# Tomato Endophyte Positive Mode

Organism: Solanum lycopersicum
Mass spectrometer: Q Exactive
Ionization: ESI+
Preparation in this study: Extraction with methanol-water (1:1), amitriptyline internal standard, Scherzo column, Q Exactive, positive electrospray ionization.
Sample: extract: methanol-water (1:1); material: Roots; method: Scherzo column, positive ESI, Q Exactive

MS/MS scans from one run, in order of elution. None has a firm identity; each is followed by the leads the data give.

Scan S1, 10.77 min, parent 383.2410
++++, > 60 %: [365.2303 [C21H33O5+ (loss of H2O)], 383.2430 [precursor]]
++, 5–25 %: [229.0750, 247.0855, 333.2043 [C20H29O4+ (loss of CH6O2)]]
+, ≤ 5 %: [81.0701, 315.1934, 333.1717, 335.1887, 351.1834]
Best ion formula, uncertain: C21H35O6+. A better scan would help confirm this.

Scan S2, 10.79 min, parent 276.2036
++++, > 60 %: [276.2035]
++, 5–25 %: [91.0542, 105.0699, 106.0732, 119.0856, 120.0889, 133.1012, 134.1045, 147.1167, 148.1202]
The ion is C18H27O2+. The selected precursor is its M+1 isotope peak.

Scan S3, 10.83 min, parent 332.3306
++++, > 60 %: [91.0542 [C7H7+], 332.3309 [precursor]]
+++, 25–60 %: [240.2686 [C16H34N+ (loss of C7H8)]]
+, ≤ 5 %: [146.0597]
Tentatively Benzyl-dimethyl-tetradecylammonium, CCCCCCCCCCCCCC[N+](C)(C)Cc1ccccc1 or a related isomer (C23H42N, [M]+). Class: Benzene and substituted derivatives.
Ranked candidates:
  Benzyl-dimethyl-tetradecylammonium, CCCCCCCCCCCCCC[N+](C)(C)Cc1ccccc1 as [M]+ (0.63)
  Piptamine(antibiotic), CCCCCCCCCCCCCCCN(C)Cc1ccccc1 as [M+H]+ (0.04)
  N-benzylhexadecan-1-amine, CCCCCCCCCCCCCCCCNCc1ccccc1 as [M+H]+ (0.04)
  none of these (0.29)

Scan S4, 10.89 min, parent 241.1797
++++, > 60 %: [81.0700 [C6H9+ (loss of C8H16O3)], 93.0699 [C7H9+ (loss of C7H16O3)], 149.1325 [C11H17+ (loss of C3H8O3)]]
+++, 25–60 %: [79.0544 [C6H7+ (loss of C8H18O3)], 95.0855 [C7H11+ (loss of C7H14O3)], 107.0855 [C8H11+ (loss of C6H14O3)], 135.1168 [C10H15+ (loss of C4H10O3)], 159.1169 [C12H15+ (loss of C2H10O3)], 195.1380 [C12H19O2+ (loss of C2H6O)]]
++, 5–25 %: [133.1011]
A weak lead: FA 12:2;O ethyl ester, C14H24O3, [M+H]+.

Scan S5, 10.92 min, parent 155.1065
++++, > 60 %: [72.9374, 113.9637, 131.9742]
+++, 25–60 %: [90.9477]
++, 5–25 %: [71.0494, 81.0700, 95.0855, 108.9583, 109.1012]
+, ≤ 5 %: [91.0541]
C9H15O2+; most likely C9H14O2 as [M+H]+. No structure assigned. Some main peaks are unassigned, so the spectrum may be mixed.

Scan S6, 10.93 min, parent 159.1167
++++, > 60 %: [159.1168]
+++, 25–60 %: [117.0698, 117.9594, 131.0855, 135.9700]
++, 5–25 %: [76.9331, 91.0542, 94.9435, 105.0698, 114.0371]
The ion is C12H15+.

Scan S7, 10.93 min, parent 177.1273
++++, > 60 %: [149.0233, 177.1274 [precursor]]
+++, 25–60 %: [91.0542 [C7H7+ (loss of C5H10O)], 93.0699 [C7H9+ (loss of C5H8O)], 145.0284, 159.1169 [C12H15+ (loss of H2O)]]
++, 5–25 %: [79.0544 [C6H7+ (loss of C6H10O)], 81.0700 [C6H9+ (loss of C6H8O)], 131.0855 [C10H11+ (loss of C2H6O)], 133.1011 [C10H13+ (loss of C2H4O)]]
The ion is C12H17O+.

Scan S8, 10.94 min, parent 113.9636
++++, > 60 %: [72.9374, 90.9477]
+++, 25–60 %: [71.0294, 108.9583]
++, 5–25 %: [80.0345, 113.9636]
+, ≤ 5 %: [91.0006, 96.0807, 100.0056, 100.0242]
Reads as iron adduct ion (FeC2H4NO+).

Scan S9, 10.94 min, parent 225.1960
++++, > 60 %: [225.1962 [precursor]]
+++, 25–60 %: [100.1120 [C6H14N+ (loss of C7H11NO)]]
++, 5–25 %: [83.0856 [C6H11+ (loss of C7H14N2O)], 143.1179 [C7H15N2O+ (loss of C6H10)], 193.0984]
+, ≤ 5 %: [81.0701 [C6H9+ (loss of C7H16N2O)], 93.0699 [C7H9+ (loss of C6H16N2O)], 95.0855 [C7H11+ (loss of C6H14N2O)], 109.1012 [C8H13+ (loss of C5H12N2O)], 202.1032]
Tentatively Dicyclohexylurea, O=C(NC1CCCCC1)NC1CCCCC1 (C13H24N2O, [M+H]+).
Ranked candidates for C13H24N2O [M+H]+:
  Dicyclohexylurea, O=C(NC1CCCCC1)NC1CCCCC1 (0.68)
  none of these (0.32)

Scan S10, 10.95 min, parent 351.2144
++++, > 60 %: [351.2146 [precursor]]
++, 5–25 %: [81.0700 [C6H9+], 93.0699 [C7H9+], 107.0855 [C8H11+], 109.0648 [C7H9O+], 225.1097]
+, ≤ 5 %: [79.0544 [C6H7+], 95.0855 [C7H11+], 105.0700 [C8H9+], 121.1013 [C9H13+]]
The ion is C20H31O5+. A better scan would help confirm this.

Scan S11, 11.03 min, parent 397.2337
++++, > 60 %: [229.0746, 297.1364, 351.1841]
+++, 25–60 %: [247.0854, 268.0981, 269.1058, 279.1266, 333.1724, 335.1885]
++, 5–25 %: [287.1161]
Reads as calcium adduct ion (CaC16H39NO7+).

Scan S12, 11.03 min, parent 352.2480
++++, > 60 %: [154.1226 [C9H16NO+ (loss of C11H18O3)]]
+++, 25–60 %: [172.1332 [C9H18NO2+ (loss of C11H16O2)], 196.1331 [C11H18NO2+ (loss of C9H16O2)], 352.2495 [precursor]]
++, 5–25 %: [93.0699 [C7H9+], 109.1011 [C8H13+], 119.0855 [C9H11+], 133.1012 [C10H13+], 137.0961 [C9H13O+], 275.2000 [C18H27O2+ (loss of C2H7NO2)]]
The ion is C20H34NO4+. A better scan would help confirm this.

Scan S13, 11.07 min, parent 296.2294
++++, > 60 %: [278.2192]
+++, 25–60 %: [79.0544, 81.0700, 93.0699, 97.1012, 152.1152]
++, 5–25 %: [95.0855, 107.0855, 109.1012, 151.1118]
The ion is C18H31O3+. Class: Fatty Acyls. The selected precursor is its M+1 isotope peak.

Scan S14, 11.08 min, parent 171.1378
++++, > 60 %: [83.0856 [C6H11+ (loss of C4H8O2)], 97.1012 [C7H13+ (loss of C3H6O2)]]
+++, 25–60 %: [71.0858 [C5H11+ (loss of C5H8O2)], 79.0544 [C6H7+ (loss of C4H12O2)], 81.0700 [C6H9+ (loss of C4H10O2)], 99.0804 [C6H11O+ (loss of C4H8O)], 107.0855 [C8H11+ (loss of C2H8O2)], 125.0961 [C8H13O+ (loss of C2H6O)], 139.1117 [C9H15O+ (loss of CH4O)], 171.1374 [precursor]]
C10H19O2+; most likely C10H18O2 as [M+H]+. No structure assigned.

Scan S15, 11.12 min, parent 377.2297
++++, > 60 %: [377.2300 [precursor]]
++, 5–25 %: [81.0700 [C6H9+], 109.1012 [C8H13+], 155.1066 [C9H15O2+], 173.1173 [C9H17O3+], 174.1209, 201.1485 [C11H21O3+ (loss of C9H13NaO2)]]
+, ≤ 5 %: [110.1045, 277.2159 [C18H29O2+ (loss of C2H5NaO3)], 308.1587]
Best ion formula, uncertain: C20H34NaO5+.
